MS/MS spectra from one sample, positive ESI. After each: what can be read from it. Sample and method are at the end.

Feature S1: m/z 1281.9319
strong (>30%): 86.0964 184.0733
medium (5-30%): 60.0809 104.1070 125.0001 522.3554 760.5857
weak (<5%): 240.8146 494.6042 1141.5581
By mass alone: 104.1070 C5H14NO+, 86.0964 C5H12N+, 60.0809 C3H10N+. Commonly read as 104.1070 (choline), though other structures fit. RT = 7.7 min

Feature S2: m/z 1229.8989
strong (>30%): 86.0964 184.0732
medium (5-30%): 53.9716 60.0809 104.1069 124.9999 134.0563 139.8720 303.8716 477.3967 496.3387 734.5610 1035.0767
By mass alone: 104.1069 C5H14NO+, 86.0964 C5H12N+, 60.0809 C3H10N+. Commonly read as 104.1069 (choline), though other structures fit. RT = 7.6 min

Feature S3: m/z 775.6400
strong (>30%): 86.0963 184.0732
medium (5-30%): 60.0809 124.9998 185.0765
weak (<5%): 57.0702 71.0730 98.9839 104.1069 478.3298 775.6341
Probably PC O-36:1, C44H88NO7P, as [M+H]+. What was isolated is the M+1 isotope of that ion. RT = 8.0 min

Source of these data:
Source: Homo sapiens
Acquired on: Q Exactive
Treatment: before Trikafta
Clinical group: cystic fibrosis
Title: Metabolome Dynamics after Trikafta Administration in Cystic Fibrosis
